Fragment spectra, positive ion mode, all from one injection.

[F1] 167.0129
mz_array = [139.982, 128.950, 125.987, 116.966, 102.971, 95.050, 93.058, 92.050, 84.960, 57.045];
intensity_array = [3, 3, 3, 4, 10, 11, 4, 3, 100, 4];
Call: Reads as inorganic or metal-containing ion. (p = 0.80). Elutes at 7.8 min.

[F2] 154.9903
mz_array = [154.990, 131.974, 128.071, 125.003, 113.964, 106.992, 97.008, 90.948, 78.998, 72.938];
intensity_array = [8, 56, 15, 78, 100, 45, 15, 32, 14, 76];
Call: Reads as iron adduct ion (FeC4H7N2O+). (p = 0.90). Elutes at 7.8 min.

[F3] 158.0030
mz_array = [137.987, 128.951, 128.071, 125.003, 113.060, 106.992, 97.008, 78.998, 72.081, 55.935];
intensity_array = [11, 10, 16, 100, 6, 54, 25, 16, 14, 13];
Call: No confident match or formula. Elutes at 7.8 min.

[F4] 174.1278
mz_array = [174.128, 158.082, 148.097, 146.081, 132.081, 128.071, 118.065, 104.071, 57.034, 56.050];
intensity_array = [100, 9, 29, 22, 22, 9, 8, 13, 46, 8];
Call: Tentative composition C12H16N+. Elutes at 7.8 min.

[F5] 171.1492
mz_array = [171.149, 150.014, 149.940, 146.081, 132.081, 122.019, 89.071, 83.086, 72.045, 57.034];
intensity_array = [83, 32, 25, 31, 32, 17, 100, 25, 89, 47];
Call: C9H19N2O+; most likely C9H18N2O as [M+H]+. No structure assigned. (p = 0.71). Elutes at 7.8 min.
Fragment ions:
57.034 C3H5O+
72.045 C3H6NO+ loss of C6H13N
83.086 C6H11+ loss of C3H8N2O
89.071 C3H9N2O+ loss of C6H10
171.149 C9H19N2O+ (precursor)

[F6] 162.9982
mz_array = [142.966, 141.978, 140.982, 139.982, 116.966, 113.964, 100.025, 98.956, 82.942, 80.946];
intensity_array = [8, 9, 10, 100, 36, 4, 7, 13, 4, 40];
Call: Reads as inorganic or metal-containing ion. (p = 0.80). Elutes at 7.8 min.

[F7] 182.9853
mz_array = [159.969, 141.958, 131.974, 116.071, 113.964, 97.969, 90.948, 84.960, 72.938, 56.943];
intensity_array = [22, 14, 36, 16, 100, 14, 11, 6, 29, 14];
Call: Reads as inorganic or metal-containing ion. (p = 0.80). Elutes at 7.9 min.

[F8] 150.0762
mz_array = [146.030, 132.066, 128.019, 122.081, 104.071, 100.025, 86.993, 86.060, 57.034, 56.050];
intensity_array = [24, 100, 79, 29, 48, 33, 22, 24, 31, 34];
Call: C5H12NO4+; most likely C5H11NO4 as [M+H]+. No structure assigned. Some main peaks are unassigned, so the spectrum may be mixed. Elutes at 7.9 min.

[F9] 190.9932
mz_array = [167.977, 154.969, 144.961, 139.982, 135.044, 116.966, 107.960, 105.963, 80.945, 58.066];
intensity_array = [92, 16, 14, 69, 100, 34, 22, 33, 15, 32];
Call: Reads as inorganic or metal-containing ion. (p = 0.80). Elutes at 7.9 min.

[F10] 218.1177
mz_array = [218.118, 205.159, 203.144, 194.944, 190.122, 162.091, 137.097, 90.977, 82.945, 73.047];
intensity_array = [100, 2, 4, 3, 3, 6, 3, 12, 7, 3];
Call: Tentative composition C13H16NO2+. This spectrum alone may not be enough to confirm it. Elutes at 7.9 min.

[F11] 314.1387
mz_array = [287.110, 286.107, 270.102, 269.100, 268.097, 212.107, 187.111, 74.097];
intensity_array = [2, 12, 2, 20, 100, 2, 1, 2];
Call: Likely Coumarin 314, CCOC(=O)c1cc2cc3c4c(c2oc1=O)CCCN4CCC3 or a close isomer (C18H19NO4, [M+H]+). Likely class: Coumarins and derivatives. (p = 0.82). Elutes at 7.9 min.
Fragment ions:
268.097 C16H14NO3+ loss of C2H6O
286.107 C16H16NO4+ loss of C2H4
Chance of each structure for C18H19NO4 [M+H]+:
Coumarin 314, CCOC(=O)c1cc2cc3c4c(c2oc1=O)CCCN4CCC3 (46%)
none of these (54%)

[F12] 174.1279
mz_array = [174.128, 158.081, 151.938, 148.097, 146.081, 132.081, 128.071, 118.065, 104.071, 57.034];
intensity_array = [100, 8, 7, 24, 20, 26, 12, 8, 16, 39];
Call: Tentative composition C12H16N+. Elutes at 7.9 min.

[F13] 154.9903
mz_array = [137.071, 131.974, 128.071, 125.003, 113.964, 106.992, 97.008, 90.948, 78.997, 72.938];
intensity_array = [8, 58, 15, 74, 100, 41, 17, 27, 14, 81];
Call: Reads as iron adduct ion (FeC4H7N2O+). (p = 0.90). Elutes at 7.9 min.

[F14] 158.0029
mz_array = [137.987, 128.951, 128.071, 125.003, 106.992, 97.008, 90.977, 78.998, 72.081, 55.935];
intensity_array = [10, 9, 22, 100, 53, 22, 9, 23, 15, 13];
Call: No annotation. Elutes at 7.9 min.

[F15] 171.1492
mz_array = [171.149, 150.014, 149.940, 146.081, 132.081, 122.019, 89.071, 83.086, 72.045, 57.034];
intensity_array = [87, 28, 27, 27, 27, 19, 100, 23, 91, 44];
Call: C9H19N2O+; most likely C9H18N2O as [M+H]+. No structure assigned. (p = 0.72). Elutes at 7.9 min.
Fragment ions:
57.034 C3H5O+
72.045 C3H6NO+ loss of C6H13N
83.086 C6H11+ loss of C3H8N2O
89.071 C3H9N2O+ loss of C6H10
171.149 C9H19N2O+ (precursor)

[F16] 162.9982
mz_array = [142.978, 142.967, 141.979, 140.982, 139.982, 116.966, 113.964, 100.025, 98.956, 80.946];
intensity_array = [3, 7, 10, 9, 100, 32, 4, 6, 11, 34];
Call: Reads as inorganic or metal-containing ion. (p = 0.80). Elutes at 7.9 min.

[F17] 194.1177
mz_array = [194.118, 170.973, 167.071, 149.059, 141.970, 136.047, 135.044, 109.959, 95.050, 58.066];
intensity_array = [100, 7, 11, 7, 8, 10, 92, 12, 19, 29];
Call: C11H16NO2+; most likely C11H15NO2 as [M+H]+. No structure assigned. (p = 0.83). Elutes at 8.0 min.
Fragment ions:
58.066 C3H8N+
95.050 C6H7O+ loss of C5H9NO
135.044 C8H7O2+ loss of C3H9N
149.059 C9H9O2+ loss of C2H7N
194.118 C11H16NO2+ (precursor)

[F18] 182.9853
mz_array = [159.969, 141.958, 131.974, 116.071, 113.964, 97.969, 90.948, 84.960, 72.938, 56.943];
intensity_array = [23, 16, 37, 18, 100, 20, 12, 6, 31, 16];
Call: Reads as inorganic or metal-containing ion. (p = 0.80). Elutes at 8.0 min.

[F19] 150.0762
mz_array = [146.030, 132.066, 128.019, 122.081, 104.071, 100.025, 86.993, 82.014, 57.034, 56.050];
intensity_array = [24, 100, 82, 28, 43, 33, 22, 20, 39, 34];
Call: C5H12NO4+; most likely C5H11NO4 as [M+H]+. No structure assigned. Some main peaks are unassigned, so the spectrum may be mixed. Elutes at 8.0 min.

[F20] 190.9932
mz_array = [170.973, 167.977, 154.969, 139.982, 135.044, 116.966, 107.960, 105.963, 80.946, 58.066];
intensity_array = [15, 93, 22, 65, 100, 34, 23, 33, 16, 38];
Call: Reads as inorganic or metal-containing ion. (p = 0.80). Elutes at 8.0 min.

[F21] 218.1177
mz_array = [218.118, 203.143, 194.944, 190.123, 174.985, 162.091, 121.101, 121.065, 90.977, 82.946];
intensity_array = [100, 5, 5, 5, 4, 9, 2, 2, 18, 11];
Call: Precursor loses CO to 190.123. By mass alone: 121.101 C9H13+, 121.065 C8H9O+. Elutes at 8.0 min.

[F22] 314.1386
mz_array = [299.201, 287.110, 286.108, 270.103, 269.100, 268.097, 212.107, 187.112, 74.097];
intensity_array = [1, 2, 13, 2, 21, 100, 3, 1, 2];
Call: Likely Coumarin 314, CCOC(=O)c1cc2cc3c4c(c2oc1=O)CCCN4CCC3 (C18H19NO4, [M+H]+). Likely class: Coumarins and derivatives. (p = 0.88). Elutes at 8.0 min.
Fragment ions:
268.097 C16H14NO3+ loss of C2H6O
286.108 C16H16NO4+ loss of C2H4
Chance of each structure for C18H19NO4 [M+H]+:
Coumarin 314, CCOC(=O)c1cc2cc3c4c(c2oc1=O)CCCN4CCC3 (88%)
none of these (12%)

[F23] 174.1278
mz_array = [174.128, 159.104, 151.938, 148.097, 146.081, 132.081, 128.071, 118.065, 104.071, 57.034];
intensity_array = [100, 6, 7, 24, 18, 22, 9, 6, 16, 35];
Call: Tentative composition C12H16N+. Elutes at 8.0 min.

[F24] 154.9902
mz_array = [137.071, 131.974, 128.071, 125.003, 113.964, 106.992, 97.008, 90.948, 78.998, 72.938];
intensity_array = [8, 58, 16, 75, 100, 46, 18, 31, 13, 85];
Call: Reads as iron adduct ion (FeC4H7N2O+). (p = 0.90). Elutes at 8.0 min.

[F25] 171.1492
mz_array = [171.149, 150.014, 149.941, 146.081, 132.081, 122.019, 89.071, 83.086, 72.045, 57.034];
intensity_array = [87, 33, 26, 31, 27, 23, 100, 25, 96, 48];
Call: C9H19N2O+; most likely C9H18N2O as [M+H]+. No structure assigned. (p = 0.71). Elutes at 8.0 min.
Fragment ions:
57.034 C3H5O+
72.045 C3H6NO+ loss of C6H13N
83.086 C6H11+ loss of C3H8N2O
89.071 C3H9N2O+ loss of C6H10
171.149 C9H19N2O+ (precursor)

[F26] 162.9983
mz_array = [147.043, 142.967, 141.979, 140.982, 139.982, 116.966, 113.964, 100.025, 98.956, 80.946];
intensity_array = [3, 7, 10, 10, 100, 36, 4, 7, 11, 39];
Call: Reads as inorganic or metal-containing ion. (p = 0.80). Elutes at 8.0 min.

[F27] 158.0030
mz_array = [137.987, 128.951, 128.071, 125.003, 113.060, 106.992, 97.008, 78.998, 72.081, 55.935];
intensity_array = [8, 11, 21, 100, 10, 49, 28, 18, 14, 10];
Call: No confident match or formula. Elutes at 8.0 min.

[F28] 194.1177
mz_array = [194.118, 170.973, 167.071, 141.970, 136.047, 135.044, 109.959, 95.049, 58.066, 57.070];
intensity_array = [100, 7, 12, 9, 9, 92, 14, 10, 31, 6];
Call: C11H16NO2+; most likely C11H15NO2 as [M+H]+. No structure assigned. (p = 0.83). Elutes at 8.0 min.
Fragment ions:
57.070 C4H9+
58.066 C3H8N+
95.049 C6H7O+ loss of C5H9NO
135.044 C8H7O2+ loss of C3H9N
194.118 C11H16NO2+ (precursor)

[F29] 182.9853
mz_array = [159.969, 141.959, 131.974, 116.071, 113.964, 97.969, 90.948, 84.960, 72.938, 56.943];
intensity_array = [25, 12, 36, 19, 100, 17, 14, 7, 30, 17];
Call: Reads as inorganic or metal-containing ion. (p = 0.80). Elutes at 8.0 min.

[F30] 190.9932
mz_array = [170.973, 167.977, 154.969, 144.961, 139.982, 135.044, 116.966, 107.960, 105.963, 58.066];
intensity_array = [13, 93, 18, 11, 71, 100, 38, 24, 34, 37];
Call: Reads as inorganic or metal-containing ion. (p = 0.80). Elutes at 8.1 min.

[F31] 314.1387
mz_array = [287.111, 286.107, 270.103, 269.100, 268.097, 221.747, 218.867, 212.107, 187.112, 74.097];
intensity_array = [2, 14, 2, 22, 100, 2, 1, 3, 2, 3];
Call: Likely Coumarin 314, CCOC(=O)c1cc2cc3c4c(c2oc1=O)CCCN4CCC3 (C18H19NO4, [M+H]+). Likely class: Coumarins and derivatives. (p = 0.87). Elutes at 8.1 min.
Fragment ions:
268.097 C16H14NO3+ loss of C2H6O
286.107 C16H16NO4+ loss of C2H4
Chance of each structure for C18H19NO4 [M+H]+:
Coumarin 314, CCOC(=O)c1cc2cc3c4c(c2oc1=O)CCCN4CCC3 (87%)
none of these (13%)

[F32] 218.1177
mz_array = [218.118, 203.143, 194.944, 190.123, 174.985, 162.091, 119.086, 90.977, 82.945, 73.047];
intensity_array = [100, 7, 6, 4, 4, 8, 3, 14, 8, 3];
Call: Precursor loses CO to 190.123. By mass alone: 162.091 C10H12NO+, 119.086 C9H11+. Elutes at 8.1 min.

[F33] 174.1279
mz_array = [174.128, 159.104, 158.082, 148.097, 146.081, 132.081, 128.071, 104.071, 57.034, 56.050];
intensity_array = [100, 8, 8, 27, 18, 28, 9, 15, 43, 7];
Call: Tentative composition C12H16N+. Elutes at 8.1 min.

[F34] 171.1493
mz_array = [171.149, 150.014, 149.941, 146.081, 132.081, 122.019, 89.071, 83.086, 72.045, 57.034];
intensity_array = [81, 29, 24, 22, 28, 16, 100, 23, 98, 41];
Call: C9H19N2O+; most likely C9H18N2O as [M+H]+. No structure assigned. (p = 0.71). Elutes at 8.1 min.
Fragment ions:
57.034 C3H5O+
72.045 C3H6NO+ loss of C6H13N
83.086 C6H11+ loss of C3H8N2O
89.071 C3H9N2O+ loss of C6H10
171.149 C9H19N2O+ (precursor)

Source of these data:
MS platform: Q Exactive HF
Preparation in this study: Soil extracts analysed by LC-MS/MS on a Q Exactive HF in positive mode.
Run type: pooled QC
Data set: Tuebingen Forest Soil Meta-Metabolome
Tags: Soil, Meta-Metabolome
